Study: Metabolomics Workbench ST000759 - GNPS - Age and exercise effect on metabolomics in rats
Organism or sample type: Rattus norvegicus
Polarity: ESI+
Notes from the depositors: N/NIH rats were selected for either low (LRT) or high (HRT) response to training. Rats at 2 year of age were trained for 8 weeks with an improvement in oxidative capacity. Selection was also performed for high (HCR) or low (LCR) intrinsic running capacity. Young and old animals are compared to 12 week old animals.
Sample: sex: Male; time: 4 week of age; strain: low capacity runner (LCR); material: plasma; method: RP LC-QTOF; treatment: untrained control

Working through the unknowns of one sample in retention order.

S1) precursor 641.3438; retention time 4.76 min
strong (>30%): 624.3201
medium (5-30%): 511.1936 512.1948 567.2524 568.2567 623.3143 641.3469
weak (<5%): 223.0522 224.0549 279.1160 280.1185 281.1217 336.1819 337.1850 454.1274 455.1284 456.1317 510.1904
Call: Mass differences fit NH3 to 624.3201. Tentative formulas, best first: C35H49N2O9+ (96% of fragment height).

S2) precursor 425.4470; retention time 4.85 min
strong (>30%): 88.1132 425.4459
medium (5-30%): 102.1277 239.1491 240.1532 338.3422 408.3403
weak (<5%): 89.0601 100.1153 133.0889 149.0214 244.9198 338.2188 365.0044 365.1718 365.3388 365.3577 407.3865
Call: Low-mass fragments fit 102.1277 C6H16N+, 88.1132 C5H14N+. Tentative formulas, best first: C27H57N2O+ (39% of fragment height).

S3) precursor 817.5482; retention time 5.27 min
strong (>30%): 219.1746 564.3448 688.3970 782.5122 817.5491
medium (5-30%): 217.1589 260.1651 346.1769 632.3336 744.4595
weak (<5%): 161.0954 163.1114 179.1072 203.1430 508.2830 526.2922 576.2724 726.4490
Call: Ion C48H73N4O7+, likely [M+NH4]+ of C48H69N3O7; structure open. Class: Benzene and substituted derivatives.
Fragment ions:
- 817.5491 = C48H73N4O7+ (precursor)
- 782.5122 = C48H68N3O6+ (H2O + NH3 lost)
- 744.4595 = C44H62N3O7+ (C4H11N lost)
- 688.3970 = C40H54N3O7+
- 632.3336 = C36H46N3O7+
- 564.3448 = C33H46N3O5+
- 346.1769 = C18H24N3O4+
- 260.1651 = C16H22NO2+
- 219.1746 = C15H23O+
- 217.1589 = C15H21O+
Ranked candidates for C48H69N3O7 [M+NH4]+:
- CC(C)(C)c1cc(Cn2c(=O)n(Cc3cc(C(C)(C)C)c(O)c(C(C)(C)C)c3)c(=O)n(C(O)c3cc(C(C)(C)C)c(O)c(C(C)(C)C)c3)c2=O)cc(C(C)(C)C)c1O (in silico), p=0.12
- CC(C)(C)c1cc(Cn2c(=O)n(Cc3cc(C(C)(C)C)c(O)c(C(C)(C)C)c3)c(=O)n(Cc3cc(C(C)(C)C)c(O)c(C(C)(C)CO)c3)c2=O)cc(C(C)(C)C)c1O (in silico), p=0.04
- something else, p=0.84

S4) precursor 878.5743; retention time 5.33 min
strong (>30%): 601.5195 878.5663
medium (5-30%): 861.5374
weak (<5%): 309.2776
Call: Probably PI 36:3, C45H81O13P, as [M+NH4]+.
Fragment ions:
- 601.5195 = C39H69O4+

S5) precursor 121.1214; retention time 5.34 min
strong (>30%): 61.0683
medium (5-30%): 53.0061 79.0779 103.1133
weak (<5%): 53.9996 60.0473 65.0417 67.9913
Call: Ion formula probably C6H17O2+. Much of the strong signal is not assigned to this ion.

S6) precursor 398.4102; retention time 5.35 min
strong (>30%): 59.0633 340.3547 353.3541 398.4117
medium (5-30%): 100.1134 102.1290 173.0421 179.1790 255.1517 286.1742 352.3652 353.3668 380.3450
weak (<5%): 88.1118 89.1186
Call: Mass differences fit C2H7N to 353.3541. Low-mass fragments fit 102.1290 C6H16N+, 100.1134 C6H14N+.

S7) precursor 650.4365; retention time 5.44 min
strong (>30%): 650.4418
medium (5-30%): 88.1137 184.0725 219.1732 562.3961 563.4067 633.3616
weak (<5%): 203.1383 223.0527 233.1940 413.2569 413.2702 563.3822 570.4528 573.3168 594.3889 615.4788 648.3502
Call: Low-mass fragments fit 88.1137 C5H14N+.

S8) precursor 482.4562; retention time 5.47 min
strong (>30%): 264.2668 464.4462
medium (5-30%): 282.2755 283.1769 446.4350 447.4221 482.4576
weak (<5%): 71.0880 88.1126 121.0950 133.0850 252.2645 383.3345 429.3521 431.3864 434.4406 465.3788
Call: A weak lead: Cer 30:1;O2, C30H59NO3, [M+H]+.
Fragment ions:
- 482.4576 = C30H60NO3+ (precursor)
- 464.4462 = C30H58NO2+ (H2O lost)
- 447.4221 = C30H55O2+ (H2O + NH3 lost)
- 446.4350 = C30H56NO+ (2 H2O lost)

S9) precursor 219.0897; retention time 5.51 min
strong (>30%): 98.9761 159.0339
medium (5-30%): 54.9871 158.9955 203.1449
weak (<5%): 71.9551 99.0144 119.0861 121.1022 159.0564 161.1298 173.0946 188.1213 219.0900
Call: Reads as metal adduct ion.

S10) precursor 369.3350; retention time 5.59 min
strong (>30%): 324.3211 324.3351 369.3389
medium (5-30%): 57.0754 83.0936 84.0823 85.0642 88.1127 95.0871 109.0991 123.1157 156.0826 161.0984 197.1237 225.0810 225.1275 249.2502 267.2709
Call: Low-mass fragments fit 95.0871 C7H11+, 88.1127 C5H14N+, 84.0823 C5H10N+.

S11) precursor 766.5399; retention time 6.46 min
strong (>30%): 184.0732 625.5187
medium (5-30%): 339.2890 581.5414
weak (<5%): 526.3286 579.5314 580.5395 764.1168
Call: The ion is C43H77NO8P+.

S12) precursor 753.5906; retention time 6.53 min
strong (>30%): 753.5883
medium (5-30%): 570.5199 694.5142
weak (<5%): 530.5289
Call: Probably SM 36:1;O2, C41H83N2O6P, as [M+Na]+.
Fragment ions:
- 753.5883 = C41H83N2NaO6P+ (precursor)
- 694.5142 = C38H74NNaO6P+ (C3H9N lost)

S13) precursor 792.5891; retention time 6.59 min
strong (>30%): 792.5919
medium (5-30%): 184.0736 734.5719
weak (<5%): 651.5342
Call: Ion formula probably C46H83NO7P+.

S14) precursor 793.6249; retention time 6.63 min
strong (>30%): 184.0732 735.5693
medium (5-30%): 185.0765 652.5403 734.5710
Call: A weak lead: SM 41:5;O2, C46H85N2O6P, [M+H]+.
Fragment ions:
- 735.5693 = C44H80O6P+ (C2H6N2 lost)
- 184.0732 = C5H15NO4P+

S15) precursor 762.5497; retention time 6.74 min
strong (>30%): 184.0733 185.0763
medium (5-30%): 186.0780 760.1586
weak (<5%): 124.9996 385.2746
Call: Ion formula probably C44H77NO7P+. Class: Glycerophospholipids.
Fragment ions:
- 184.0733 = C5H15NO4P+
- 124.9996 = C2H6O4P+

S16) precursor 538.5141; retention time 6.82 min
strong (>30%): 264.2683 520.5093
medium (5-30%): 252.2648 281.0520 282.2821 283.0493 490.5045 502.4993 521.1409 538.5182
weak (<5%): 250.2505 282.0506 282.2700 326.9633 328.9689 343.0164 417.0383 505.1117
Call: A weak lead: Cer 34:1;O2, C34H67NO3, [M+H]+. This scan alone may not settle the call.
Fragment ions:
- 538.5182 = C34H68NO3+ (precursor)
- 520.5093 = C34H66NO2+ (H2O lost)
- 502.4993 = C34H64NO+ (2 H2O lost)
- 282.2821 = C18H36NO+
- 264.2683 = C18H34N+

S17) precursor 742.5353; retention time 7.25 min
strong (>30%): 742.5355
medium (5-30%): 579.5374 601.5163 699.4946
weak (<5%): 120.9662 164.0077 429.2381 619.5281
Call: A weak lead: PE 34:0, C39H78NO8P, [M+Na]+.
Fragment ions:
- 742.5355 = C39H78NNaO8P+ (precursor)
- 699.4946 = C37H73NaO8P+ (C2H5N lost)
- 619.5281 = C37H72NaO5+
- 601.5163 = C37H70NaO4+
- 429.2381 = C20H39NaO6P+
- 164.0077 = C2H8NNaO4P+

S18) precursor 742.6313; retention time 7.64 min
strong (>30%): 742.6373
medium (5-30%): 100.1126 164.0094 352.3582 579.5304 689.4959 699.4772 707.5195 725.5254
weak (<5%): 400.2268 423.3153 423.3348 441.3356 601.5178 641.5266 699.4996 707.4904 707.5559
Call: Low-mass fragments fit 100.1126 C6H14N+.

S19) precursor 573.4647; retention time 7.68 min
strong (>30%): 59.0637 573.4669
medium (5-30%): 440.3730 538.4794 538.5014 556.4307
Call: Ion formula probably C35H66KO3+. This ion alone may not settle the call.

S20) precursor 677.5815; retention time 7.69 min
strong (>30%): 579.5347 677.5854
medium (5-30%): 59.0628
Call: Ion formula probably C41H77N2O5+. This ion alone may not settle the call.
Fragment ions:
- 677.5854 = C41H77N2O5+ (precursor)
- 579.5347 = C37H71O4+ (C4H6N2O lost)

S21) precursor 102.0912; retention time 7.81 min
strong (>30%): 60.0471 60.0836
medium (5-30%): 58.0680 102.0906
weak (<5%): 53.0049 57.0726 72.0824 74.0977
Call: Ion formula probably C5H12NO+.

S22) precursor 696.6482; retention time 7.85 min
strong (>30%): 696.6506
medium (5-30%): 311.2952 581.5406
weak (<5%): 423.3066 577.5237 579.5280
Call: [M]+ of C43H86NO5; a weak lead is 2-hydroxyethyl-methyl-bis(2-octadecanoyloxyethyl)azanium, CCCCCCCCCCCCCCCCCC(=O)OCC[N+](C)(CCO)CCOC(=O)CCCCCCCCCCCCCCCCC or something close to it.
Fragment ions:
- 696.6506 = C43H86NO5+ (precursor)
- 311.2952 = C20H39O2+
Ranked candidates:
- 2-hydroxyethyl-methyl-bis(2-octadecanoyloxyethyl)azanium, CCCCCCCCCCCCCCCCCC(=O)OCC[N+](C)(CCO)CCOC(=O)CCCCCCCCCCCCCCCCC as [M]+, p=0.41
- CCCCCCCCCCCCCCCCCC(=O)OCCN(CCCO)CCOC(=O)CCCCCCCCCCCCCCCCC as [M+H]+, p=0.07
- something else, p=0.52

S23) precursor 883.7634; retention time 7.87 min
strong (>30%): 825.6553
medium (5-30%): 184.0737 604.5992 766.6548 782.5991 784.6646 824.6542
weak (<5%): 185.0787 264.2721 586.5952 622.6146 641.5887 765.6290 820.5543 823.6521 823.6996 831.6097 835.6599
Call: Ion formula probably C52H103N2O8+.

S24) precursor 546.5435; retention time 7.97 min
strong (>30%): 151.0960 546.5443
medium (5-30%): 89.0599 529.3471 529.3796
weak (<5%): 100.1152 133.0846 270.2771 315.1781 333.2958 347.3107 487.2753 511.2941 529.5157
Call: Mass differences fit NH3 to 529.5157. Low-mass fragments fit 89.0599 C4H9O2+.

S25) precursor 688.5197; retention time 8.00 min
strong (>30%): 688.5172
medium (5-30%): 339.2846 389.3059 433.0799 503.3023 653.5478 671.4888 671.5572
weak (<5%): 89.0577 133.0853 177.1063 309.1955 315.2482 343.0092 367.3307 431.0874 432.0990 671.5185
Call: Ion formula probably C34H74NO12+. The call may need more than this one scan.
